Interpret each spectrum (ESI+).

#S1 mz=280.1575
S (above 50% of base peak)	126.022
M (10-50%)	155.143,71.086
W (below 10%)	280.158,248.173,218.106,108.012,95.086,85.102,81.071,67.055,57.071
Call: Ion C12H26NO4S+, likely [M+H]+ of C12H25NO4S; structure open. Likely class: Fatty Acyls. Confidence 0.98. Observed at 10.0 min.
Chance of each structure for C12H25NO4S [M+H]+: Tau-C10:0, CCCCCCCCCC(=O)NCCS(=O)(=O)O, p=0.30; something else, p=0.70
Fragment ions: 57.071 C4H9+; 71.086 C5H11+; 81.071 C6H9+; 85.102 C6H13+; 95.086 C7H11+; 126.022 C2H8NO3S+; 155.143 C10H19O+; 280.158 C12H26NO4S+ precursor

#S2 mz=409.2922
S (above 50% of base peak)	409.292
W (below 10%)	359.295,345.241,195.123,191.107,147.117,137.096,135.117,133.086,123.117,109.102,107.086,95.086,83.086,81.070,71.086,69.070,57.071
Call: Ion formula probably C22H42NaO5+. A better scan would help confirm this. Confidence 0.89. Observed at 11.3 min.
Fragment ions: 57.071 C4H9+; 69.070 C5H9+; 71.086 C5H11+; 81.070 C6H9+; 83.086 C6H11+; 95.086 C7H11+; 107.086 C8H11+; 109.102 C8H13+; 123.117 C9H15+; 135.117 C10H15+; 137.096 C9H13O+; 147.117 C11H15+; 191.107 C12H15O2+; 195.123 C8H19O5+; 409.292 C22H42NaO5+ precursor

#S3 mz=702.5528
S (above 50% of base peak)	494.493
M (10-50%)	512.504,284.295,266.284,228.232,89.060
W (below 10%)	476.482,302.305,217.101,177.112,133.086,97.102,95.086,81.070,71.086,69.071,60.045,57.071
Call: Ion C39H76NO9+, likely [M+H]+ of C39H75NO9; structure open. Confidence 0.85. Observed at 11.1 min.
Fragment ions: 57.071 C4H9+; 60.045 C2H6NO+; 71.086 C5H11+; 81.070 C6H9+; 95.086 C7H11+; 217.101 C17H13+; 228.232 C14H30NO+; 266.284 C18H36N+; 284.295 C18H38NO+; 302.305 C18H40NO2+; 476.482 C32H62NO+; 494.493 C32H64NO2+; 512.504 C32H66NO3+

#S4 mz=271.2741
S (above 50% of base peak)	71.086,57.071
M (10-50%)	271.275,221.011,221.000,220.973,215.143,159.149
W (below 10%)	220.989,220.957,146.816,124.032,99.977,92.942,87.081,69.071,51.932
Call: Ion formula probably C16H35N2O+. This ion alone may not settle the call. Confidence 0.87. Observed at 11.5 min.
Fragment ions: 57.071 C4H9+; 69.071 C5H9+; 71.086 C5H11+; 87.081 C5H11O+; 159.149 C8H19N2O+; 271.275 C16H35N2O+ precursor

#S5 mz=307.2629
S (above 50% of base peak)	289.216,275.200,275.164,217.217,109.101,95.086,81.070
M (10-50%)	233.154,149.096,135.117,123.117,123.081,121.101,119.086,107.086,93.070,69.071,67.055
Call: Ion C20H35O2+, likely [M+H]+ of C20H34O2; structure open. Confidence 0.84. Observed at 10.0 min.
Chance of each structure for C20H34O2 [M+H]+: Plaunotol, CC(C)=CCCC(C)=CCCC(=CCCC(C)=CCO)CO, p=0.16; CC1(O)CC23CCC4C(C)(CO)CCCC4(C)C2CCC1C3, p=0.11; mestanolone m, CC12CCC(O)CC1CCC1C2CCC2(C)C1CCC2(C)O, p=0.06; Kauran-16,17-diol, CC1(C)CCCC2(C)C1CCC13CC(CCC12)C(O)(CO)C3, p=0.04; something else, p=0.63
Fragment ions: 67.055 C5H7+; 69.071 C5H9+; 81.070 C6H9+; 93.070 C7H9+; 95.086 C7H11+; 107.086 C8H11+; 109.101 C8H13+; 119.086 C9H11+; 121.101 C9H13+; 123.081 C8H11O+; 123.117 C9H15+; 135.117 C10H15+; 149.096 C10H13O+; 217.217 C13H29O2+ (C7H6 lost)

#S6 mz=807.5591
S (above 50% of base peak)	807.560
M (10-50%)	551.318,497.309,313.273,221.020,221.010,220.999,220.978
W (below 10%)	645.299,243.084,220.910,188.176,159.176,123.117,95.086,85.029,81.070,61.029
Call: By mass alone: 123.117 C9H15+, 95.086 C7H11+, 85.029 C4H5O2+, 81.070 C6H9+. No confident formula. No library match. Observed at 12.0 min.

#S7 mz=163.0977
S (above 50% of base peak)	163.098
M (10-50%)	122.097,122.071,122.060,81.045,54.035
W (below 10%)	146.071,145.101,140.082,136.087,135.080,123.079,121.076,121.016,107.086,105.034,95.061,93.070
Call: The ion is C8H11N4+. A better scan would help confirm this. Observed at 11.9 min.

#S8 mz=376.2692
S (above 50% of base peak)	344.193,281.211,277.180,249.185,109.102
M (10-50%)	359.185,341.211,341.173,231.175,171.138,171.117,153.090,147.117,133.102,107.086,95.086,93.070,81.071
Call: Ion formula probably C19H38NO6+. Confidence 0.61. Observed at 9.7 min.
Fragment ions: 81.071 C6H9+; 93.070 C7H9+; 95.086 C7H11+; 107.086 C8H11+; 109.102 C8H13+; 133.102 C10H13+; 147.117 C11H15+; 153.090 C9H13O2+; 171.117 C13H15+; 171.138 C10H19O2+; 231.175 C16H23O+; 249.185 C16H25O2+; 277.180 C17H25O3+ (C2H13NO3 lost); 281.211 C17H29O3+ (C2H9NO3 lost)

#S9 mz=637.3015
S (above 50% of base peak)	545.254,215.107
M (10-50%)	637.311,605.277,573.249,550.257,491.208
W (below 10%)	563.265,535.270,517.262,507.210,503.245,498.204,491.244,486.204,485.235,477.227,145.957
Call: Ion formula probably C37H41N4O6+. Confidence 0.60. Observed at 12.1 min.
Chance of each structure for C37H40N4O6 [M+H]+: C=Cc1c(C)c2cc3[nH]c(cc4nc(c(CC(=O)OC)c5nc(cc1[nH]2)C(C)=C5C(=O)OC)C(CCC(=O)OC)C4C)c(C)c3C=C, p=0.37; C=Cc1c(C)c2cc3nc(c(CC(=O)OC)c4nc(cc5[nH]c(cc1[nH]2)c(C)c5CC)C(C)=C4C(=O)OC)C(=CCC(=O)OC)C3C, p=0.07; C=Cc1c2[nH]c(c1C)C=C1NC(=C3c4[nH]c(c(C)c4C(=O)C3C(=O)OC)C=c3[nH]c(c(C=O)c3CC)=C2)C(CCC(=O)OCC)C1C, p=0.05; something else, p=0.51
Fragment ions: 215.107 C14H15O2+; 477.227 C29H33O6+; 485.235 C32H29N4O+; 486.204 C28H28N3O5+; 491.208 C30H27N4O3+; 535.270 C33H35N4O3+; 545.254 C34H33N4O3+ (C3H8O3 lost); 550.257 C33H34N4O4+•; 563.265 C34H35N4O4+ (C3H6O2 lost); 605.277 C36H37N4O5+ (CH4O lost); 637.311 C37H41N4O6+ precursor

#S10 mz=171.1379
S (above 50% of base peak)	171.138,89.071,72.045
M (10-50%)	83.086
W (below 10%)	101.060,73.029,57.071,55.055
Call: Ion C10H19O2+, likely [M+H]+ of C10H18O2; structure open. Observed at 11.2 min.

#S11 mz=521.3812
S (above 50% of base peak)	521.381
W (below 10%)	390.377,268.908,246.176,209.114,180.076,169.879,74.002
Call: Ion formula probably C29H54NaO6+. This ion alone may not settle the call. Observed at 12.8 min.

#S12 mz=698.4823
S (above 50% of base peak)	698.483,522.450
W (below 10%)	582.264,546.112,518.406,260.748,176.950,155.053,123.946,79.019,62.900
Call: Ion C36H69NNaO10+, likely [M+Na]+ of C36H69NO10; structure open. This ion alone may not settle the call. Confidence 0.72. Observed at 12.9 min.
Fragment ions: 79.019 C5H3O+; 518.406 C28H56NO7+; 522.450 C30H61NNaO4+; 698.483 C36H69NNaO10+ precursor

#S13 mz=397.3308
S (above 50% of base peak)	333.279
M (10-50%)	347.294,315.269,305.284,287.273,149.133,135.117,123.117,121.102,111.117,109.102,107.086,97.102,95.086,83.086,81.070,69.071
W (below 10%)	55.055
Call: Ion C24H45O4+, likely [M+H]+ of C24H44O4; structure open. Likely class: Fatty Acyls. Confidence 0.87. Observed at 11.7 min.
Chance of each structure for C24H44O4 [M+H]+: dimethyl (E)-docos-11-enedioate, COC(=O)CCCCCCCCCC=CCCCCCCCCCC(=O)OC, p=0.44; something else, p=0.56
Fragment ions: 55.055 C4H7+; 69.071 C5H9+; 81.070 C6H9+; 83.086 C6H11+; 95.086 C7H11+; 97.102 C7H13+; 107.086 C8H11+; 109.102 C8H13+; 111.117 C8H15+; 121.102 C9H13+; 123.117 C9H15+; 135.117 C10H15+; 149.133 C11H17+; 287.273 C21H35+; 305.284 C21H37O+ (C3H8O3 lost); 315.269 C22H35O+ (C2H10O3 lost); 333.279 C22H37O2+ (C2H8O2 lost); 347.294 C23H39O2+ (CH6O2 lost)

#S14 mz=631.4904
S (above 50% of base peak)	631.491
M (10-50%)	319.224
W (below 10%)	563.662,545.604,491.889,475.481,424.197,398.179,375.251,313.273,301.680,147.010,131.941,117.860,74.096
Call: Ion formula probably C37H68NaO6+. Observed at 12.7 min.
Fragment ions: 319.224 C18H32NaO3+; 375.251 C21H36NaO4+; 631.491 C37H68NaO6+ precursor

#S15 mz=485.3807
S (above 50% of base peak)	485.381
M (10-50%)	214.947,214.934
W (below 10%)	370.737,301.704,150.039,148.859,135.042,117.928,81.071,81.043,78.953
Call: The ion is C26H54NaO6+. This ion alone may not settle the call. Observed at 12.3 min.

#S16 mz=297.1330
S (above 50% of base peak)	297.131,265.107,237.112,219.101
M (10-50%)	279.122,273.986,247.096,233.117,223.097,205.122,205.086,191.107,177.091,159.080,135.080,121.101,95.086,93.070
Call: Neutral losses: H2O to 279.122, CH4O to 265.107, C2H4O2 to 237.112, CH2O2 + H2O to 233.117. By mass alone: 135.080 C9H11O+, 121.101 C9H13+, 95.086 C7H11+, 93.070 C7H9+. No confident formula. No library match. Observed at 14.9 min.

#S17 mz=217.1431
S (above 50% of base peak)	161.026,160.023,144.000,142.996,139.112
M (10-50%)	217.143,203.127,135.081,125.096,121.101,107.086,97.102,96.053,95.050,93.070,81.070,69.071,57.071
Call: The ion is C11H21O4+. Observed at 16.9 min.

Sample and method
Source given for the study: environmental samples
Preparation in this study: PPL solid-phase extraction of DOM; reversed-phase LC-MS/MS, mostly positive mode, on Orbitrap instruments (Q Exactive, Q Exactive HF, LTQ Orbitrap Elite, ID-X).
Sample metadata: material: algae extract 15% in marine DOM; extract: PPL solid-phase extraction; method: laboratory 8
Dataset: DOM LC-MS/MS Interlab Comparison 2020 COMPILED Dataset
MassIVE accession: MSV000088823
